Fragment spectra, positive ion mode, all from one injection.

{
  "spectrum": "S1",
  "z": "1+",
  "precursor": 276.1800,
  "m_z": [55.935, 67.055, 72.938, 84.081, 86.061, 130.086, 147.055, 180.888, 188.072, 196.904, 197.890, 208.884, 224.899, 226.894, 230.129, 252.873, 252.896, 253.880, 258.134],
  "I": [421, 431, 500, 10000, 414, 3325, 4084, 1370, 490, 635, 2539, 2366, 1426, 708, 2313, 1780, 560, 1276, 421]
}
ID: Likely inorganic or metal-containing ion. This scan alone may not settle the call. Confidence 0.78. Retention time: 2.4 min.

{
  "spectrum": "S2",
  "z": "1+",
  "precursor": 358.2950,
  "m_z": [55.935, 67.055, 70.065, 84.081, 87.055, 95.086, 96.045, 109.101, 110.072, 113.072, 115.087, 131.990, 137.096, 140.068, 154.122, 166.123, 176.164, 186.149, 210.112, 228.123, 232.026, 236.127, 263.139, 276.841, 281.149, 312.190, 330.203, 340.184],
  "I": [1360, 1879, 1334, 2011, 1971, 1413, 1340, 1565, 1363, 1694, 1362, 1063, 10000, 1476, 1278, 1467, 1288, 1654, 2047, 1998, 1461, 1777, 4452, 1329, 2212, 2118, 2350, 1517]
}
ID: Ion formula probably C20H40NO4+. Retention time: 2.5 min.

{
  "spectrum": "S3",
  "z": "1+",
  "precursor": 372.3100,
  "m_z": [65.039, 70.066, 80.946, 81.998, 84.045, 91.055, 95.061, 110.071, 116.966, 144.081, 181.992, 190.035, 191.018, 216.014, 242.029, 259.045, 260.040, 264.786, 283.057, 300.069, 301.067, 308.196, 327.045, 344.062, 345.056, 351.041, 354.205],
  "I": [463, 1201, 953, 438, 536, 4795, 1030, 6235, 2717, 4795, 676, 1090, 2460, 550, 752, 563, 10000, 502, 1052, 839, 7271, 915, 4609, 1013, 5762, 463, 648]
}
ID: Small ions: 144.081 C10H10N+, 95.061 C5H7N2+, 91.055 C7H7+, 84.045 C4H6NO+, 70.066 C4H8N+. Retention time: 2.5 min.

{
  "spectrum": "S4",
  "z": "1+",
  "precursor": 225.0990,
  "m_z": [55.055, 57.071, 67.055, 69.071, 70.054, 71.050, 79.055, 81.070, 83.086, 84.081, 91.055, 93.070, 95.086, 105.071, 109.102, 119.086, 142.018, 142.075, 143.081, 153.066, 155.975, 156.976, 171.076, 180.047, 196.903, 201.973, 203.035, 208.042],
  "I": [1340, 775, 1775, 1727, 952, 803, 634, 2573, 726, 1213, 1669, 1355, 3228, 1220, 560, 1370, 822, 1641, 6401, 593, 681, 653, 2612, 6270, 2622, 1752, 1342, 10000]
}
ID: Losses from the precursor: C2H8NO4P to 84.081. Small ions: 119.086 C9H11+, 109.102 C8H13+, 105.071 C8H9+, 95.086 C7H11+, 93.070 C7H9+, 91.055 C7H7+, 84.081 C5H10N+, 83.086 C6H11+, 81.070 C6H9+, 79.055 C6H7+, 69.071 C5H9+, 67.055 C5H7+, 57.071 C4H9+, 55.055 C4H7+. Retention time: 2.5 min.

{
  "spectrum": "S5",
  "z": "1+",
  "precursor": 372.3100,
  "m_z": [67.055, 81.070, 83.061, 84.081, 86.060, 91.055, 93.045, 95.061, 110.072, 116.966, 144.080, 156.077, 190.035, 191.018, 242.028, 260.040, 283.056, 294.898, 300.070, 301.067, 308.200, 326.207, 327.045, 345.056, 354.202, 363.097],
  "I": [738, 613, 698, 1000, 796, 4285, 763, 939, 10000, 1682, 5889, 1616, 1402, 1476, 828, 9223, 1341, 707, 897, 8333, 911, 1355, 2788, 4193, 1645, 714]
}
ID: Small ions: 95.061 C5H7N2+, 91.055 C7H7+, 86.060 C4H8NO+, 84.081 C5H10N+, 83.061 C4H7N2+, 81.070 C6H9+, 67.055 C5H7+. Retention time: 2.4 min.

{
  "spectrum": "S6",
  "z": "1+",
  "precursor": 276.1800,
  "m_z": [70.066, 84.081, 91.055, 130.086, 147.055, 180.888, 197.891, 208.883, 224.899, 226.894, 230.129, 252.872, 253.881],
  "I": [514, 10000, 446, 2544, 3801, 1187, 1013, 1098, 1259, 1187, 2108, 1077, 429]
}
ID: Likely inorganic or metal-containing ion. This scan alone may not settle the call. Confidence 0.78. Retention time: 2.4 min.

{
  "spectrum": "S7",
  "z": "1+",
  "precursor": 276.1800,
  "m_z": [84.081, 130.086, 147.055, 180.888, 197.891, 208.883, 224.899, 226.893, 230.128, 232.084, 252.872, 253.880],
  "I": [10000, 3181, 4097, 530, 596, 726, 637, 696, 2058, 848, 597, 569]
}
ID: Likely inorganic or metal-containing ion. This scan alone may not settle the call. Confidence 0.78. Retention time: 2.4 min.

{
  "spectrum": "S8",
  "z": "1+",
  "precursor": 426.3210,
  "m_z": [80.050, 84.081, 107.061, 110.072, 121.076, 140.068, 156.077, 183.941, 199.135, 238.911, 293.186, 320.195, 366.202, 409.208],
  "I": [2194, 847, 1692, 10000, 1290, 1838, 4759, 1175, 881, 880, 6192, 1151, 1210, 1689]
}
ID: Ion formula probably C24H44NO5+. Retention time: 2.4 min.

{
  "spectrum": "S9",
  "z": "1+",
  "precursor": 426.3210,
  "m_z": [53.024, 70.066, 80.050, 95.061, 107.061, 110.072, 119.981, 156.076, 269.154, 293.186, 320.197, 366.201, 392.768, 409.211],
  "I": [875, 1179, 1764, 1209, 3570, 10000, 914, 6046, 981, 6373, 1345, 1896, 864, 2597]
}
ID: [M+NH4]+ of C24H40O5; best candidate, uncertain: cholic acid, CC(CCC(=O)O)C1CCC2C3C(O)CC4CC(O)CCC4(C)C3CC(O)C12C. Retention time: 2.3 min.

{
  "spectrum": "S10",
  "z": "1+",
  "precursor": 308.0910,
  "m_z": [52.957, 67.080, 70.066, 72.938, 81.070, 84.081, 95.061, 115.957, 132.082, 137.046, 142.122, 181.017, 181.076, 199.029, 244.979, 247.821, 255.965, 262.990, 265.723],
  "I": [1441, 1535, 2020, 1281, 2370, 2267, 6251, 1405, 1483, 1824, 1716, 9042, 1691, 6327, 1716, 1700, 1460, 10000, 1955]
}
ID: Small ions: 132.082 C9H10N+, 95.061 C5H7N2+, 84.081 C5H10N+, 81.070 C6H9+, 70.066 C4H8N+. Retention time: 2.6 min.

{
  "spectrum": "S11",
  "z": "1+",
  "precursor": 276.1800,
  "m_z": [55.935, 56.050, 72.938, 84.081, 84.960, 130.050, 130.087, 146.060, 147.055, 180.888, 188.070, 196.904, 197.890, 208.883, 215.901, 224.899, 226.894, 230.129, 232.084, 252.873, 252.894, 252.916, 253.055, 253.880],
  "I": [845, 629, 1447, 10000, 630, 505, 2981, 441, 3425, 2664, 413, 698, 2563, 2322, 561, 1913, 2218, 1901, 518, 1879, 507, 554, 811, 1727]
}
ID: Likely inorganic or metal-containing ion. This scan alone may not settle the call. Confidence 0.78. Retention time: 2.3 min.

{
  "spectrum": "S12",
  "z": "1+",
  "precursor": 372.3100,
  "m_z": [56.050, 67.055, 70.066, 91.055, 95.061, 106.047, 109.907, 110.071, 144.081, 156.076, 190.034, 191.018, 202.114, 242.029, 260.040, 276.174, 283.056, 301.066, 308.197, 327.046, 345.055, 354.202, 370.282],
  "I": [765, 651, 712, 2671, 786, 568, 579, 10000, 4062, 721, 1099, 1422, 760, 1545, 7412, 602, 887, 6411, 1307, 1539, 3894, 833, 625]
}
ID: Small ions: 95.061 C5H7N2+, 91.055 C7H7+, 70.066 C4H8N+, 67.055 C5H7+, 56.050 C3H6N+. Retention time: 2.3 min.

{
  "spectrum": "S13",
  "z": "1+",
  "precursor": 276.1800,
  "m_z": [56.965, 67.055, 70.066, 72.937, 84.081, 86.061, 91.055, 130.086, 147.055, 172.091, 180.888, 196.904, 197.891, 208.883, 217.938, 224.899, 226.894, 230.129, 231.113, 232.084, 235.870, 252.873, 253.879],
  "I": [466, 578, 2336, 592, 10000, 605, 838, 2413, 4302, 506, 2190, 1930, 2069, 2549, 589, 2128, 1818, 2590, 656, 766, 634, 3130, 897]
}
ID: Likely inorganic or metal-containing ion. This scan alone may not settle the call. Confidence 0.78. Retention time: 2.5 min.

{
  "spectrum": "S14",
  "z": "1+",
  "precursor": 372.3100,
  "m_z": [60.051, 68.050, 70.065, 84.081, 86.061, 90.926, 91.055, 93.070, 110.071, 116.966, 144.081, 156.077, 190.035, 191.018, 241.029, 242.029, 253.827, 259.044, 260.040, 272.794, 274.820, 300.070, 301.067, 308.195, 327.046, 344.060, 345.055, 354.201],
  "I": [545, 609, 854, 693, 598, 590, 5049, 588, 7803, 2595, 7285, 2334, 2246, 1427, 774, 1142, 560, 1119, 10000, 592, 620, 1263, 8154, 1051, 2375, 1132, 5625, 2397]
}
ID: Small ions: 93.070 C7H9+, 91.055 C7H7+, 86.061 C4H8NO+, 84.081 C5H10N+, 70.065 C4H8N+, 68.050 C4H6N+. Retention time: 2.4 min.

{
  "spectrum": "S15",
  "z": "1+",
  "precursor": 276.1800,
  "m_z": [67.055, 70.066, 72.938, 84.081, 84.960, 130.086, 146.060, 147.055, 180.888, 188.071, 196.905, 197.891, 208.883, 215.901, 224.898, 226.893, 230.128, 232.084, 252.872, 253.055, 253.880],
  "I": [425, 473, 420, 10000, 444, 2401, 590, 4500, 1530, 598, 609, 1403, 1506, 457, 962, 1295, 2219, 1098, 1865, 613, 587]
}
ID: Likely inorganic or metal-containing ion. This scan alone may not settle the call. Confidence 0.78. Retention time: 2.4 min.

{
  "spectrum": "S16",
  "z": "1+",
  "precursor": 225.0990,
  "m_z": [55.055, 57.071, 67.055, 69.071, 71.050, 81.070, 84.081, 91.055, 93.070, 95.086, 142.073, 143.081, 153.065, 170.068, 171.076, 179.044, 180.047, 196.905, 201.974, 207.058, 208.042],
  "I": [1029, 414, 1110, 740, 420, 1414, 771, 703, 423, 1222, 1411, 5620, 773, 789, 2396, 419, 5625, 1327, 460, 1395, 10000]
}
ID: Small ions: 95.086 C7H11+, 91.055 C7H7+, 84.081 C5H10N+, 81.070 C6H9+, 69.071 C5H9+, 67.055 C5H7+, 55.055 C4H7+. Retention time: 2.5 min.

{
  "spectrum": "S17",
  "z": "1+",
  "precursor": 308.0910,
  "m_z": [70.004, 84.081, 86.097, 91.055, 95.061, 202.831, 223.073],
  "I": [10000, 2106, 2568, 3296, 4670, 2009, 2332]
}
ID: Small ions: 95.061 C5H7N2+, 91.055 C7H7+, 86.097 C5H12N+, 84.081 C5H10N+. Candidate ion formulas, none certain: C10H18N3O6S+ (89% of fragment height); C13H15ClN5O2+ (89% of fragment height). Retention time: 2.4 min.

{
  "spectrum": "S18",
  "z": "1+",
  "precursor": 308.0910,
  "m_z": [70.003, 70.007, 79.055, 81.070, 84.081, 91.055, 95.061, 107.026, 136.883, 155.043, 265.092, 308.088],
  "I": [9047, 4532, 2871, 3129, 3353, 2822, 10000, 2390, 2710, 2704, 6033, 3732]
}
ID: Small ions: 95.061 C5H7N2+, 91.055 C7H7+, 84.081 C5H10N+, 81.070 C6H9+, 79.055 C6H7+. Retention time: 2.5 min.

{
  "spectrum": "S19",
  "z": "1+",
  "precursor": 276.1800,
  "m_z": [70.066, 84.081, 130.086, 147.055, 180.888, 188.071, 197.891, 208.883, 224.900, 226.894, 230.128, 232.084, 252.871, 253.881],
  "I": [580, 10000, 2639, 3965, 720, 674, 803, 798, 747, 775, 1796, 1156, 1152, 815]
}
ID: Likely inorganic or metal-containing ion. This scan alone may not settle the call. Confidence 0.78. Retention time: 2.4 min.

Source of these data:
Organism: Papio
Mass spectrometer: Q Exactive
Preparation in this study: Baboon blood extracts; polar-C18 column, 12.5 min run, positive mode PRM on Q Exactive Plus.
Material: blood
Method: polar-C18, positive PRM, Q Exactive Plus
Dataset: Massive UTEP BB Pos PRM 04192019
